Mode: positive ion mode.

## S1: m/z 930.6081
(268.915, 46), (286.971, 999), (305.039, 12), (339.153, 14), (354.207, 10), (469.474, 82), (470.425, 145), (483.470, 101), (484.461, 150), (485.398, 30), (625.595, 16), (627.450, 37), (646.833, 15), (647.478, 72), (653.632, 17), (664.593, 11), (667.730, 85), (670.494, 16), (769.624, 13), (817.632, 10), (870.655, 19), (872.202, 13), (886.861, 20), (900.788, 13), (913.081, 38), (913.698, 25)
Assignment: Best ion formula, uncertain: C49H89NO13P+. This scan alone may not settle the call. Much of the strong signal is not assigned to this ion. Retention time: 2958 s.

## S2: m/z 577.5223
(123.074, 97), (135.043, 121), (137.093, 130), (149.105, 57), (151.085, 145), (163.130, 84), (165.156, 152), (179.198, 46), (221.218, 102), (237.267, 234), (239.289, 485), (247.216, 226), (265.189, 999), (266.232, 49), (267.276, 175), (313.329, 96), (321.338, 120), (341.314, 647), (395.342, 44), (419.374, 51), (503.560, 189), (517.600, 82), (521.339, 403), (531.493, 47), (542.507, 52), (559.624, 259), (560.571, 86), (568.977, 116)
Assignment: Composition C37H69O4+; not identified further. This scan alone may not settle the call. Much of the strong signal is not assigned to this ion. Retention time: 2966 s.

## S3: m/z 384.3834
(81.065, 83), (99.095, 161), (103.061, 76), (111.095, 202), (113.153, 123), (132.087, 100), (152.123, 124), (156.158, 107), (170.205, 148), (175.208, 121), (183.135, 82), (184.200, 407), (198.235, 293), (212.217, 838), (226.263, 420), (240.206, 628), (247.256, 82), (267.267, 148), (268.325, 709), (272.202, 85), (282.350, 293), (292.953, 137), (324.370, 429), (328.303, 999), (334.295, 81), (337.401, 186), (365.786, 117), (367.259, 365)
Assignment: Best ion formula, uncertain: C24H50NO2+. Retention time: 2970 s.

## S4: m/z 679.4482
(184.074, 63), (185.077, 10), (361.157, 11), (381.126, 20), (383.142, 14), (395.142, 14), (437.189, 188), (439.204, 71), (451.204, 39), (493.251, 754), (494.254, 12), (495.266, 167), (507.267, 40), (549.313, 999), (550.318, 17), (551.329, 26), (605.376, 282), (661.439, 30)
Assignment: Candidate ion formulas, none certain: C42H64O5P+ (96% of fragment height). Retention time: 2973 s.

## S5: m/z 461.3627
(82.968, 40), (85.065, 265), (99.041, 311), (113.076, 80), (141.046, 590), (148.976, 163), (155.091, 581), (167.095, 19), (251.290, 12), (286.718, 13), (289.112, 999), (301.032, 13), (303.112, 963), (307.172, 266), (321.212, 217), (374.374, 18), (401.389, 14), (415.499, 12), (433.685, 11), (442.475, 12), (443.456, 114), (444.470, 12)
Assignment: Composition C29H49O4+; not identified further. This scan alone may not settle the call. Much of the strong signal is not assigned to this ion. Retention time: 2978 s.

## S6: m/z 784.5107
(95.085, 15), (109.101, 11), (110.021, 34), (120.966, 140), (146.982, 20), (184.074, 230), (185.077, 12), (207.998, 999) C3H8NNaO6P+, (265.253, 12), (441.237, 13), (577.519, 328), (599.501, 125), (617.512, 10), (643.468, 10), (697.478, 18)
Assignment: Best ion formula, uncertain: C40H76NNaO10P+. Confidence 0.67. Retention time: 2978 s.

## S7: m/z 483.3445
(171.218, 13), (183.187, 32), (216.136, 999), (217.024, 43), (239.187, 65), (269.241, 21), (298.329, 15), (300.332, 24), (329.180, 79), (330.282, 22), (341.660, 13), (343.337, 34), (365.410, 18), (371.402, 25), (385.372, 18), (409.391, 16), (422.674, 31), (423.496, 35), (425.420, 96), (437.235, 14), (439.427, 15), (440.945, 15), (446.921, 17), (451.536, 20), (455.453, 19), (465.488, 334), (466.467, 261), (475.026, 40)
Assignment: Tentatively 1-O-decyl 2-O-(9-methyldecyl) benzene-1,2-dicarboxylate, CCCCCCCCCCOC(=O)c1ccccc1C(=O)OCCCCCCCCC(C)C or a related isomer (C29H48O4, [M+Na]+). Another ion of the same compound would help confirm this. Confidence 0.50. Retention time: 2981 s.

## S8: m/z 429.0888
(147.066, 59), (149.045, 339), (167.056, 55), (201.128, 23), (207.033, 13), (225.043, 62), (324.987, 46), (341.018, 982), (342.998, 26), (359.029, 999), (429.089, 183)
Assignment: Likely siloxane background ion. Confidence 0.95. Retention time: 2987 s.

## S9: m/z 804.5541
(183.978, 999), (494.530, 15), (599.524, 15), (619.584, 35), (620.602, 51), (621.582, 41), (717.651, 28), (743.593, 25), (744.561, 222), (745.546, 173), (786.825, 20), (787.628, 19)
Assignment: Best ion formula, uncertain: C46H79NO8P+. Retention time: 2989 s.

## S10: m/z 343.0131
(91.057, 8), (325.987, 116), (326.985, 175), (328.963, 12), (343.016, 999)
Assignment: Likely inorganic or metal-containing ion. Confidence 0.80. Retention time: 2998 s.

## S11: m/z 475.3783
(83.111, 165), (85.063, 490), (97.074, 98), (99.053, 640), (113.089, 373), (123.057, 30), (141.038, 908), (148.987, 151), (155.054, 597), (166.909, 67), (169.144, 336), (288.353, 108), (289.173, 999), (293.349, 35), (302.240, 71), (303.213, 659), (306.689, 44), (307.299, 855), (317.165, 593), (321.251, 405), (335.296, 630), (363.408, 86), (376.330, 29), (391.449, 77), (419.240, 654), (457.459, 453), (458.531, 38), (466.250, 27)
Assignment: Composition C30H51O4+; not identified further. This scan alone may not settle the call. Much of the strong signal is not assigned to this ion. Retention time: 3009 s.

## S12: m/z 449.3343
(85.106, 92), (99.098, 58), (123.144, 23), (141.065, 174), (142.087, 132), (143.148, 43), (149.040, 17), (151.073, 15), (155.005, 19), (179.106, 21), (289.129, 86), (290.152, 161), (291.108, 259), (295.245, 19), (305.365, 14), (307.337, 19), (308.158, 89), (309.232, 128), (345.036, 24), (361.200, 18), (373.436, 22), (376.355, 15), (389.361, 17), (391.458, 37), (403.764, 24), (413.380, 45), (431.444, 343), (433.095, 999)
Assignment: Fragments with one fitting formula: 142.087 C7H12NO2+, 141.065 C6H9N2O2+. Retention time: 3020 s.

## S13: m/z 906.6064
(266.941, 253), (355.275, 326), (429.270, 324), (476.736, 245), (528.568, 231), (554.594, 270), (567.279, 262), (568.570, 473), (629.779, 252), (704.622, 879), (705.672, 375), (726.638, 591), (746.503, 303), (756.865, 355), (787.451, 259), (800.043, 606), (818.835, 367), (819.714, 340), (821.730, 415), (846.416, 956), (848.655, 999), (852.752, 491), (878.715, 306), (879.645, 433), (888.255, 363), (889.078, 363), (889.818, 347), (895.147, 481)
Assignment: Best ion formula, uncertain: C47H89NO13P+. This scan alone may not settle the call. Much of the strong signal is not assigned to this ion. Retention time: 3023 s.

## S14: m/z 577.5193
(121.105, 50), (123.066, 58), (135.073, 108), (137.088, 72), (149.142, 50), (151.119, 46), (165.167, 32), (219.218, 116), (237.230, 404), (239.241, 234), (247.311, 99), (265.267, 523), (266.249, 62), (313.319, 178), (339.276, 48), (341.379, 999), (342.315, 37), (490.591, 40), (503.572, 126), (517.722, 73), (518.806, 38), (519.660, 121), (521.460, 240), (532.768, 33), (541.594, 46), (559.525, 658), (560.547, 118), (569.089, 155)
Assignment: Best ion formula, uncertain: C37H69O4+. Much of the strong signal is not assigned to this ion. Retention time: 3028 s.

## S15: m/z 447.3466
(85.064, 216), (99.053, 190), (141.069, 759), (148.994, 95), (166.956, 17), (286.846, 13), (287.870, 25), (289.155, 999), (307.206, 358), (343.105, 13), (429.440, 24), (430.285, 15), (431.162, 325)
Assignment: Best ion formula, uncertain: C28H47O4+. This scan alone may not settle the call. Much of the strong signal is not assigned to this ion. Retention time: 3030 s.

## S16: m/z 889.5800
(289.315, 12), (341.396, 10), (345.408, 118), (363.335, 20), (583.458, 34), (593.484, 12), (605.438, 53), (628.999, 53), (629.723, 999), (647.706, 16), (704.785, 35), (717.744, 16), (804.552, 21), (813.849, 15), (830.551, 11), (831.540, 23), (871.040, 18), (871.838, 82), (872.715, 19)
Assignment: Composition C47H86O13P+; not identified further. This scan alone may not settle the call. Much of the strong signal is not assigned to this ion. Retention time: 3031 s.

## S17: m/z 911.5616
(282.947, 564) C4H5NaO11P+, (443.396, 11), (627.451, 30), (629.630, 267), (651.585, 999), (652.426, 11), (669.587, 67)
Assignment: Probably PI 38:3, C47H85O13P, as [M+Na]+. Another ion of the same compound would help confirm this. Confidence 0.72. Retention time: 3032 s.

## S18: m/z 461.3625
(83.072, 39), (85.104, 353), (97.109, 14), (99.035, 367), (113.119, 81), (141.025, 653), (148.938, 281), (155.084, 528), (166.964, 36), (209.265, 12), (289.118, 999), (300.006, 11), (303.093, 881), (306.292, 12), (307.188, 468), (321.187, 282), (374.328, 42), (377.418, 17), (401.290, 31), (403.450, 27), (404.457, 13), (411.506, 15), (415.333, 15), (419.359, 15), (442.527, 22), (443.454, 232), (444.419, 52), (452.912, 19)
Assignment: Composition C29H49O4+; not identified further. This scan alone may not settle the call. Much of the strong signal is not assigned to this ion. Retention time: 3039 s.

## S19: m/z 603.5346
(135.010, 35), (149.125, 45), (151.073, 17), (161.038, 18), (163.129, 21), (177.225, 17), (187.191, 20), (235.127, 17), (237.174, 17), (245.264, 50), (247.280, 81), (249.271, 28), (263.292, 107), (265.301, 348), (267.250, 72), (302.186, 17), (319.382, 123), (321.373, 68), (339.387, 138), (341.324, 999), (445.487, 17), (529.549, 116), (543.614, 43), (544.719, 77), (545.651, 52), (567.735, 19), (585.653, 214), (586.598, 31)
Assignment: Best ion formula, uncertain: C39H71O4+. Much of the strong signal is not assigned to this ion. Retention time: 3047 s.

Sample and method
Organism: Homo sapiens
Mass spectrometer: LTQ Orbitrap Velos
Preparation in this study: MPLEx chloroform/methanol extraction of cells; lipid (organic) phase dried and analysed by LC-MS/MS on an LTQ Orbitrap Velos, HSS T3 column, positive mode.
Sample: method: lipidomics LC-MS/MS, positive mode, HSS T3, LTQ Orbitrap Velos; time: 0 h; material: primary lung fibroblasts; treatment: icMERS-CoV infection
Dataset: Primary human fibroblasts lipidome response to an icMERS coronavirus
